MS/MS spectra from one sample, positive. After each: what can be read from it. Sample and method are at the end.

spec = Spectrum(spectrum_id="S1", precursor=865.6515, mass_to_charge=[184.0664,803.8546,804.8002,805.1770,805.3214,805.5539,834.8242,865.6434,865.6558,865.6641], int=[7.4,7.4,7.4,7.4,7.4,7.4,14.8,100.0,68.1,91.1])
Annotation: Tentative composition C49H90N2O8P+. This scan alone may not settle the call. It comes off at 762 s.

spec = Spectrum(spectrum_id="S2", precursor=271.2625, mass_to_charge=[57.0710,145.0973,149.1330,271.2648], int=[10.9,5.4,5.4,100.0], ann=["C4H9+","","C11H17+","C17H35O2+ (precursor)"])
Annotation: Tentative composition C17H35O2+. It comes off at 513 s.
Chance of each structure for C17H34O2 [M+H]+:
- Methyl hexadecanoate, CCCCCCCCCCCCCCCC(=O)OC (0.30)
- other (0.70)

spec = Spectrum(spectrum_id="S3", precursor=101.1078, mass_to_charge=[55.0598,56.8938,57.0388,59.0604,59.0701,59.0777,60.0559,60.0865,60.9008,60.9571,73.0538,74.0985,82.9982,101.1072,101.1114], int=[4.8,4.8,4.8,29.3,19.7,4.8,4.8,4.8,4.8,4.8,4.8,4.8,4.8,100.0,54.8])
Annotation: Tentative composition C5H13N2+. It comes off at 1090 s.

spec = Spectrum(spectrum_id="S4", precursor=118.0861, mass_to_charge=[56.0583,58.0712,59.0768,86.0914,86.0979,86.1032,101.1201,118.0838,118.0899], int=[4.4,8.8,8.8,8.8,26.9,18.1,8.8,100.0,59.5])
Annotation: Tentative composition C5H12NO2+. This scan alone may not settle the call. It comes off at 670 s.

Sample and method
Species: Homo sapiens
Preparation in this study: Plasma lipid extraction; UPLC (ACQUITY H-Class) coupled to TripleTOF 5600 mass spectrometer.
Sample metadata: material: plasma
Dataset: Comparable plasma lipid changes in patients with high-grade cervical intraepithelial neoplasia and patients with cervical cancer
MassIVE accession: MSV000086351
